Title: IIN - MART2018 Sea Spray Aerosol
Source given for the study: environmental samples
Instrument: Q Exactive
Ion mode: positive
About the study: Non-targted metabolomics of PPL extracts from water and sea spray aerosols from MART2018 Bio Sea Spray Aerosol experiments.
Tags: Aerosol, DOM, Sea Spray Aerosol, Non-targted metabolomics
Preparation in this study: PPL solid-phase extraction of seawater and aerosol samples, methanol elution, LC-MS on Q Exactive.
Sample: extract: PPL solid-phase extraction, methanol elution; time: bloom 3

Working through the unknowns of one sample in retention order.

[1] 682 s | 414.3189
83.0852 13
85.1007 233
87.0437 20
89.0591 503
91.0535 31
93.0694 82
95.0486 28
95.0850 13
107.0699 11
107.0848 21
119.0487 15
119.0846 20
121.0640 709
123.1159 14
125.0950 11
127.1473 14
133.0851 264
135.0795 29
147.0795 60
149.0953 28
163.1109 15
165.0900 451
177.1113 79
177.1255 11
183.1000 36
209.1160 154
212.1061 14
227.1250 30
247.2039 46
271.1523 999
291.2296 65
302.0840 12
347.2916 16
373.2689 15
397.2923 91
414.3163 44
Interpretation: Likely formula C23H40O5 ([M+NH4]+, ion C23H44NO5+).
Fragment ions: m/z 85.1007 C6H13+; m/z 93.0694 C7H9+; m/z 121.0640 C8H9O+; m/z 147.0795 C10H11O+; m/z 165.0900 C10H13O2+; m/z 209.1160 C12H17O3+; m/z 271.1523 C14H23O5+; m/z 397.2923 C23H41O5+; m/z 414.3163 C23H44NO5+ precursor
Candidates for C23H40O5 [M+NH4]+, with the chance of each: 0.30 CCCCCCC(C)(C)c1ccc(OCCOCCOCCOCCO)cc1; 0.70 none of these

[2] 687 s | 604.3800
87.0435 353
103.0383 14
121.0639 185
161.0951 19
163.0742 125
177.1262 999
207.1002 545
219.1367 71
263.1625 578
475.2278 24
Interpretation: Likely Cc1cc(CCC(=O)OCCOCCOCCOC(=O)CCc2cc(C)c(O)c(C(C)(C)C)c2)cc(C(C)(C)C)c1O (C34H50O8, [M+NH4]+). Class: Benzene and substituted derivatives.
Fragment ions: m/z 87.0435 C4H7O2+; m/z 121.0639 C8H9O+; m/z 163.0742 C10H11O2+; m/z 177.1262 C12H17O+; m/z 207.1002 C12H15O3+; m/z 219.1367 C14H19O2+; m/z 263.1625 C16H23O3+
Candidates for C34H50O8 [M+NH4]+, with the chance of each: 0.85 Cc1cc(CCC(=O)OCCOCCOCCOC(=O)CCc2cc(C)c(O)c(C(C)(C)C)c2)cc(C(C)(C)C)c1O; 0.15 none of these

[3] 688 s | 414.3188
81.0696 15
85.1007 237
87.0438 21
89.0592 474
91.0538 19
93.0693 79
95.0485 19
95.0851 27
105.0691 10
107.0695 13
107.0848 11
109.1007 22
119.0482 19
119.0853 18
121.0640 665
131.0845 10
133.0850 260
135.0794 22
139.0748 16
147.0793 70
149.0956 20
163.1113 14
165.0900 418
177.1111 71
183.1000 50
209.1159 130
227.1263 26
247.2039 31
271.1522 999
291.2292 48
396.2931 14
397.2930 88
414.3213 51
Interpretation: Likely formula C23H40O5 ([M+NH4]+, ion C23H44NO5+).
Fragment ions: m/z 85.1007 C6H13+; m/z 93.0693 C7H9+; m/z 121.0640 C8H9O+; m/z 147.0793 C10H11O+; m/z 165.0900 C10H13O2+; m/z 183.1000 C10H15O3+; m/z 209.1159 C12H17O3+; m/z 271.1522 C14H23O5+; m/z 397.2930 C23H41O5+; m/z 414.3213 C23H44NO5+ precursor
Candidates for C23H40O5 [M+NH4]+, with the chance of each: 0.30 CCCCCCC(C)(C)c1ccc(OCCOCCOCCOCCO)cc1; 0.70 none of these

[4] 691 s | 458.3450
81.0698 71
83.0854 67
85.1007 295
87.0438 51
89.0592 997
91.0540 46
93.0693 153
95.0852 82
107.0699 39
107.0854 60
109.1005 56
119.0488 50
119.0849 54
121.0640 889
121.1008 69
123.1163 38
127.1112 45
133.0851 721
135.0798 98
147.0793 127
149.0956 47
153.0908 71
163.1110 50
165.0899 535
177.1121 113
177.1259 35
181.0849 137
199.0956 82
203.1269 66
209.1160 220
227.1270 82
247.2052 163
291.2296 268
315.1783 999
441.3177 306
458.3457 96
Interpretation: [M+NH4]+ of C25H44O6; a weak lead is CCCCCCCCCc1ccc(OCCOCCOCCOCCOCCO)cc1 or something close to it. Class: Benzene and substituted derivatives.
Fragment ions: m/z 81.0698 C6H9+; m/z 83.0854 C6H11+; m/z 85.1007 C6H13+; m/z 87.0438 C4H7O2+; m/z 91.0540 C7H7+; m/z 93.0693 C7H9+; m/z 95.0852 C7H11+; m/z 107.0854 C8H11+; m/z 109.1005 C8H13+; m/z 119.0488 C8H7O+; m/z 119.0849 C9H11+; m/z 121.0640 C8H9O+; m/z 121.1008 C9H13+; m/z 127.1112 C8H15O+; m/z 135.0798 C9H11O+; m/z 147.0793 C10H11O+; m/z 149.0956 C10H13O+; m/z 153.0908 C9H13O2+; m/z 163.1110 C11H15O+; m/z 165.0899 C10H13O2+; m/z 181.0849 C10H13O3+; m/z 199.0956 C10H15O4+; m/z 203.1269 C10H19O4+; m/z 209.1160 C12H17O3+; m/z 227.1270 C12H19O4+; m/z 315.1783 C16H27O6+; m/z 441.3177 C25H45O6+; m/z 458.3457 C25H48NO6+ precursor
Candidates for C25H44O6 [M+NH4]+, with the chance of each: 0.28 CCCCCCC(C)(C)c1ccc(OCCOCCOCCOCCOCCO)cc1; 0.14 CCCCCCCCCc1ccc(OCCOCCOCCOCCOCCO)cc1; 0.58 none of these

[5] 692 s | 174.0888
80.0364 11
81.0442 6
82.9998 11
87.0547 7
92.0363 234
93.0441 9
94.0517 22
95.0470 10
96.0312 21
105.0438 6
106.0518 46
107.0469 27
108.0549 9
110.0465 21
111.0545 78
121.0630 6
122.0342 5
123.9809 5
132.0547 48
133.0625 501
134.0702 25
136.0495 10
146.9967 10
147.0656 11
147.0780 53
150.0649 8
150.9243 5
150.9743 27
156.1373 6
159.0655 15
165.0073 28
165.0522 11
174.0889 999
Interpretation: Losses from the precursor: HCN to 147.0780. Fragments with one fitting formula: 134.0702 C7H8N3+, 132.0547 C7H6N3+.

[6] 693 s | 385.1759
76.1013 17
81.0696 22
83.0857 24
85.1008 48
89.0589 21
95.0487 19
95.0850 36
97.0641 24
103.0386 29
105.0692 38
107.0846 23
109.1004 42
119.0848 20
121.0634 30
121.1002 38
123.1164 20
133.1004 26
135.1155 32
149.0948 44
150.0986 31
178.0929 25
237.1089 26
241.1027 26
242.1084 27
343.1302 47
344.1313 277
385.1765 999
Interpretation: Losses from the precursor: C3H6 to 343.1302. Fragments with one fitting formula: 149.0948 C10H13O+, 135.1155 C10H15+, 133.1004 C10H13+, 123.1164 C9H15+, 121.1002 C9H13+, 119.0848 C9H11+, 109.1004 C8H13+, 107.0846 C8H11+, 105.0692 C8H9+, 103.0386 C4H7O3+, 97.0641 C6H9O+, 95.0850 C7H11+, 95.0487 C6H7O+, 89.0589 C4H9O2+, 85.1008 C6H13+, 81.0696 C6H9+.

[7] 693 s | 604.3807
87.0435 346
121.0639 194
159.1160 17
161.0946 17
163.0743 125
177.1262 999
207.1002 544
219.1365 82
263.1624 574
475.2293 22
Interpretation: Likely Cc1cc(CCC(=O)OCCOCCOCCOC(=O)CCc2cc(C)c(O)c(C(C)(C)C)c2)cc(C(C)(C)C)c1O (C34H50O8, [M+NH4]+).
Fragment ions: m/z 87.0435 C4H7O2+; m/z 121.0639 C8H9O+; m/z 163.0743 C10H11O2+; m/z 177.1262 C12H17O+; m/z 207.1002 C12H15O3+; m/z 219.1365 C14H19O2+; m/z 263.1624 C16H23O3+
Candidates for C34H50O8 [M+NH4]+, with the chance of each: 0.85 Cc1cc(CCC(=O)OCCOCCOCCOC(=O)CCc2cc(C)c(O)c(C(C)(C)C)c2)cc(C(C)(C)C)c1O; 0.15 none of these

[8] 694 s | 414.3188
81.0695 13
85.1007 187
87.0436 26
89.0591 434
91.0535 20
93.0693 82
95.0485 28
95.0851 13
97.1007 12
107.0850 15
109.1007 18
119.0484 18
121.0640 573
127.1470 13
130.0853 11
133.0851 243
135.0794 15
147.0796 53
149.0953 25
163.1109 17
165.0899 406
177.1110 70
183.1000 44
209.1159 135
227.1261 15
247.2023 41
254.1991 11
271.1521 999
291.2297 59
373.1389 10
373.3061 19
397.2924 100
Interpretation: Likely formula C23H40O5 ([M+NH4]+, ion C23H44NO5+).
Fragment ions: m/z 85.1007 C6H13+; m/z 93.0693 C7H9+; m/z 121.0640 C8H9O+; m/z 147.0796 C10H11O+; m/z 165.0899 C10H13O2+; m/z 183.1000 C10H15O3+; m/z 209.1159 C12H17O3+; m/z 271.1521 C14H23O5+; m/z 397.2924 C23H41O5+
Candidates for C23H40O5 [M+NH4]+, with the chance of each: 0.30 CCCCCCC(C)(C)c1ccc(OCCOCCOCCOCCO)cc1; 0.70 none of these

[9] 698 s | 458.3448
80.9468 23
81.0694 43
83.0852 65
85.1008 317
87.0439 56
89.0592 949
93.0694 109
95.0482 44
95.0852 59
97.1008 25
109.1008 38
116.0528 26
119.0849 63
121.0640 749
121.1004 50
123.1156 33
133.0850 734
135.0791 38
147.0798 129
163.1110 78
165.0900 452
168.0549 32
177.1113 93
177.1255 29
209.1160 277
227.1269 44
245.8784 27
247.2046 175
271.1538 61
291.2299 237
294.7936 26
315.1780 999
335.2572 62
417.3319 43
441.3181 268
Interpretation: [M+NH4]+ of C25H44O6; a weak lead is CCCCCCCCCc1ccc(OCCOCCOCCOCCOCCO)cc1 or something close to it. Class: Benzene and substituted derivatives.
Fragment ions: m/z 81.0694 C6H9+; m/z 83.0852 C6H11+; m/z 85.1008 C6H13+; m/z 87.0439 C4H7O2+; m/z 93.0694 C7H9+; m/z 95.0482 C6H7O+; m/z 95.0852 C7H11+; m/z 119.0849 C9H11+; m/z 121.0640 C8H9O+; m/z 121.1004 C9H13+; m/z 147.0798 C10H11O+; m/z 163.1110 C11H15O+; m/z 165.0900 C10H13O2+; m/z 209.1160 C12H17O3+; m/z 227.1269 C12H19O4+; m/z 247.2046 C17H27O+; m/z 315.1780 C16H27O6+; m/z 441.3181 C25H45O6+
Candidates for C25H44O6 [M+NH4]+, with the chance of each: 0.28 CCCCCCC(C)(C)c1ccc(OCCOCCOCCOCCOCCO)cc1; 0.14 CCCCCCCCCc1ccc(OCCOCCOCCOCCOCCO)cc1; 0.58 none of these

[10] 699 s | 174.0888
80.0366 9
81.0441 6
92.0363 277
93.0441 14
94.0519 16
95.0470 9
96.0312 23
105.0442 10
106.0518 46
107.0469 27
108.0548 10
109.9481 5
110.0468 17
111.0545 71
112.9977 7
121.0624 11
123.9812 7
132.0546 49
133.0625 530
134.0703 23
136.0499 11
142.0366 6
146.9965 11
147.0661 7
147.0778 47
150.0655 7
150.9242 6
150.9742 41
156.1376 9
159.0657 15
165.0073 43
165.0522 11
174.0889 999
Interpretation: Fragments with one fitting formula: 132.0546 C7H6N3+.

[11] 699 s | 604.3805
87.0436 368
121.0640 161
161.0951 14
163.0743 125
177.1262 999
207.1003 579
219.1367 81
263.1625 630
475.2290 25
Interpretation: Likely Cc1cc(CCC(=O)OCCOCCOCCOC(=O)CCc2cc(C)c(O)c(C(C)(C)C)c2)cc(C(C)(C)C)c1O (C34H50O8, [M+NH4]+). Class: Benzene and substituted derivatives.
Fragment ions: m/z 87.0436 C4H7O2+; m/z 121.0640 C8H9O+; m/z 163.0743 C10H11O2+; m/z 177.1262 C12H17O+; m/z 207.1003 C12H15O3+; m/z 219.1367 C14H19O2+; m/z 263.1625 C16H23O3+
Candidates for C34H50O8 [M+NH4]+, with the chance of each: 0.85 Cc1cc(CCC(=O)OCCOCCOCCOC(=O)CCc2cc(C)c(O)c(C(C)(C)C)c2)cc(C(C)(C)C)c1O; 0.15 none of these

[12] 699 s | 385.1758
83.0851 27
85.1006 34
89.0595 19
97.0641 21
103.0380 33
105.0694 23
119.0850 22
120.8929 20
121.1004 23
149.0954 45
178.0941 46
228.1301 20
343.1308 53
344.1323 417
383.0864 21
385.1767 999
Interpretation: Fragments with one fitting formula: 149.0954 C10H13O+, 121.1004 C9H13+, 119.0850 C9H11+, 105.0694 C8H9+, 103.0380 C4H7O3+, 85.1006 C6H13+, 83.0851 C6H11+.

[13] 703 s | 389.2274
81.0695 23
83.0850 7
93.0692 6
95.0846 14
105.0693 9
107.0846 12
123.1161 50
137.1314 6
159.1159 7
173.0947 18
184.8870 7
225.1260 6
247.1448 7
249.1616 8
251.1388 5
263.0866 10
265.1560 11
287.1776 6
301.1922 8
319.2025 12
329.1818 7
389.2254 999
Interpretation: Tentative composition C21H34NaO5+.
Fragment ions: m/z 81.0695 C6H9+; m/z 83.0850 C6H11+; m/z 93.0692 C7H9+; m/z 95.0846 C7H11+; m/z 105.0693 C8H9+; m/z 107.0846 C8H11+; m/z 123.1161 C9H15+; m/z 137.1314 C10H17+; m/z 159.1159 C12H15+; m/z 173.0947 C12H13O+; m/z 249.1616 C19H21+; m/z 263.0866 C12H16NaO5+; m/z 265.1560 C19H21O+; m/z 389.2254 C21H34NaO5+ precursor

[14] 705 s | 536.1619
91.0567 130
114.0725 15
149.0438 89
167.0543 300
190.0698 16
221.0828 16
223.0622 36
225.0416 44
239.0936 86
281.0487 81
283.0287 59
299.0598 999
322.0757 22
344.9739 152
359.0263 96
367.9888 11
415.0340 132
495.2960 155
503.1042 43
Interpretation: Likely siloxane background ion.

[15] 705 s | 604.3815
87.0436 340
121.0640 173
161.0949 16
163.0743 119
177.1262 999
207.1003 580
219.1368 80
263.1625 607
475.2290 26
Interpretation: Likely Cc1cc(CCC(=O)OCCOCCOCCOC(=O)CCc2cc(C)c(O)c(C(C)(C)C)c2)cc(C(C)(C)C)c1O (C34H50O8, [M+NH4]+). Class: Benzene and substituted derivatives.
Fragment ions: m/z 87.0436 C4H7O2+; m/z 121.0640 C8H9O+; m/z 163.0743 C10H11O2+; m/z 177.1262 C12H17O+; m/z 207.1003 C12H15O3+; m/z 219.1368 C14H19O2+; m/z 263.1625 C16H23O3+
Candidates for C34H50O8 [M+NH4]+, with the chance of each: 0.85 Cc1cc(CCC(=O)OCCOCCOCCOC(=O)CCc2cc(C)c(O)c(C(C)(C)C)c2)cc(C(C)(C)C)c1O; 0.15 none of these

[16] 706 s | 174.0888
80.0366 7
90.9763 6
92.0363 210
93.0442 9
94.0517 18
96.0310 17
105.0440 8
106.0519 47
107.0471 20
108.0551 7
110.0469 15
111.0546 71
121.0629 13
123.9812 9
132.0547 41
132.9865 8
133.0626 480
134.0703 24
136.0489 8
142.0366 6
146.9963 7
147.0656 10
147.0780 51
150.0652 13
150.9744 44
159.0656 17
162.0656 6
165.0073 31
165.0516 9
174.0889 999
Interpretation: Losses from the precursor: HCN to 147.0780. Fragments with one fitting formula: 132.0547 C7H6N3+.
